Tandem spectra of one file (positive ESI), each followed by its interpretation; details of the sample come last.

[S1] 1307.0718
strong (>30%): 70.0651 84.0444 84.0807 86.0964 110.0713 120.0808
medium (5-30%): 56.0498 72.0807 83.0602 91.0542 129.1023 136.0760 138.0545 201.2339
Fragments with one fitting formula: 110.0713 C5H8N3+, 86.0964 C5H12N+, 84.0807 C5H10N+, 84.0444 C4H6NO+, 70.0651 C4H8N+. Possible markers: 110.0713 (histidine immonium), 86.0964 (leucine or isoleucine immonium), 84.0807 (lysine or pipecolate immonium). No formula scored well. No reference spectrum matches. RT 5.5 min.

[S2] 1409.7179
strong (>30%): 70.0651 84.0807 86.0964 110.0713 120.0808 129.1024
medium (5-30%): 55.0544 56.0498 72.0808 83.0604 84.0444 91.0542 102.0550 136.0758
Fragments with one fitting formula: 129.1024 C6H13N2O+, 110.0713 C5H8N3+, 86.0964 C5H12N+, 84.0807 C5H10N+, 70.0651 C4H8N+. Possible markers: 110.0713 (histidine immonium), 86.0964 (leucine or isoleucine immonium), 84.0807 (lysine or pipecolate immonium). No formula scored well. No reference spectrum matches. RT 5.5 min.

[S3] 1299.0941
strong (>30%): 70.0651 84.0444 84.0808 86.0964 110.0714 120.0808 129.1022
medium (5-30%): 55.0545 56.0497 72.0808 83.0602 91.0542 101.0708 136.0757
Fragments with one fitting formula: 129.1022 C6H13N2O+, 110.0714 C5H8N3+, 86.0964 C5H12N+, 84.0808 C5H10N+, 70.0651 C4H8N+. Possible markers: 110.0714 (histidine immonium), 86.0964 (leucine or isoleucine immonium), 84.0808 (lysine or pipecolate immonium). No formula scored well. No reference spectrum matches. RT 5.5 min.

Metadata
Species: Mus musculus
Instrument: Q Exactive
Preparation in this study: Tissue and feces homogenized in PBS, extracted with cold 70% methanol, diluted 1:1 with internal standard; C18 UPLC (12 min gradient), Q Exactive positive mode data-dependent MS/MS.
Extract: 70% methanol
Material: blood serum
Dataset: BAAT knockout mouse metabolome
Repository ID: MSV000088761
